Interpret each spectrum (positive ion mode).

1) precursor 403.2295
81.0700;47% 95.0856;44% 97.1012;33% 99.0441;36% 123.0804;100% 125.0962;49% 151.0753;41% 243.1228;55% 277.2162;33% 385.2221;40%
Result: Fragments with one fitting formula: 97.1012 C7H13+, 95.0856 C7H11+, 81.0700 C6H9+. RT 2.8 min.

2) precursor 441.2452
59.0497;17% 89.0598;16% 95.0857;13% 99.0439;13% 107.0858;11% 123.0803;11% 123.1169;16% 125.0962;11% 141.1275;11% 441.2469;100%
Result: Fragments with one fitting formula: 123.1169 C9H15+, 107.0858 C8H11+, 95.0857 C7H11+, 89.0598 C4H9O2+, 59.0497 C3H7O+. RT 2.8 min.

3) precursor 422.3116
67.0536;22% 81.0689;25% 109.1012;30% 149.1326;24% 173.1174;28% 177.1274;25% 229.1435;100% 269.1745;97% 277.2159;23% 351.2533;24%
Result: Likely the lipid MG 18:1;O3 (C21H40O7, [M+NH4]+). RT 2.8 min.
Assigned peaks: 351.2533 C21H35O4+ (loss of H9NO3) | 277.2159 C18H29O2+ | 229.1435 C12H21O4+ | 177.1274 C12H17O+ | 173.1174 C9H17O3+ | 149.1326 C11H17+ | 109.1012 C8H13+ | 81.0689 C6H9+ | 67.0536 C5H7+

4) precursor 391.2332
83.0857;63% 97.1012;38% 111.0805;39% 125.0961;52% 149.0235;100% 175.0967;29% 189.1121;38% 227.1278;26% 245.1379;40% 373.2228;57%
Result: Best ion formula, uncertain: C19H35O8+. RT 2.8 min.
Assigned peaks: 373.2228 C19H33O7+ (loss of H2O) | 245.1379 C12H21O5+ | 227.1278 C12H19O4+ | 189.1121 C9H17O4+ | 175.0967 C8H15O4+ | 149.0235 C8H5O3+ | 125.0961 C8H13O+ | 111.0805 C7H11O+ | 97.1012 C7H13+ | 83.0857 C6H11+

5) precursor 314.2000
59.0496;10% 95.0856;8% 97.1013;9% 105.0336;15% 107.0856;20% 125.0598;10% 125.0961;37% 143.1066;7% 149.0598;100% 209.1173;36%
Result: Fragments with one fitting formula: 107.0856 C8H11+, 97.1013 C7H13+, 95.0856 C7H11+, 59.0496 C3H7O+. RT 2.8 min.

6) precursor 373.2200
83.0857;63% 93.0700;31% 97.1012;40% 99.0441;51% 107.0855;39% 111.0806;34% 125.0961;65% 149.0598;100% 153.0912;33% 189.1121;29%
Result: Best ion formula, uncertain: C19H33O7+. RT 2.8 min.
Assigned peaks: 189.1121 C9H17O4+ | 153.0912 C9H13O2+ | 149.0598 C9H9O2+ | 125.0961 C8H13O+ | 111.0806 C7H11O+ | 107.0855 C8H11+ | 99.0441 C5H7O2+ | 97.1012 C7H13+ | 93.0700 C7H9+ | 83.0857 C6H11+

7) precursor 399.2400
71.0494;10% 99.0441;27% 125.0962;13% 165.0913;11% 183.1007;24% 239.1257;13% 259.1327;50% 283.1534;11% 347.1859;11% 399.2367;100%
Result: Best ion formula, uncertain: C21H35O7+. This scan alone may not settle the call. RT 2.8 min.
Assigned peaks: 399.2367 C21H35O7+ precursor | 347.1859 C20H27O5+ (loss of CH8O2) | 283.1534 C15H23O5+ | 183.1007 C10H15O3+ | 165.0913 C10H13O2+ | 125.0962 C8H13O+ | 99.0441 C5H7O2+ | 71.0494 C4H7O+

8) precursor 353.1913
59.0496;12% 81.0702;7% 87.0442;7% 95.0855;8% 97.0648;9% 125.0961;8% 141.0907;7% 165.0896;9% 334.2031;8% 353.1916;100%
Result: Best ion formula, uncertain: C17H30NaO6+. This scan alone may not settle the call. RT 2.8 min.
Assigned peaks: 353.1916 C17H30NaO6+ precursor | 165.0896 C8H14NaO2+ | 141.0907 C8H13O2+ | 125.0961 C8H13O+ | 97.0648 C6H9O+ | 95.0855 C7H11+ | 87.0442 C4H7O2+ | 81.0702 C6H9+ | 59.0496 C3H7O+

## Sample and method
Source: Homo sapiens
MS platform: Q Exactive
Study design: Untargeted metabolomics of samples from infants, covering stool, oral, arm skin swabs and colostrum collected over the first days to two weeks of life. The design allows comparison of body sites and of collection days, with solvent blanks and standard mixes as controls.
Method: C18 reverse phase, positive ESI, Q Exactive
Material: oral cavity swab
Time: day 5
Extract: ethanol-water (9:1)
Repository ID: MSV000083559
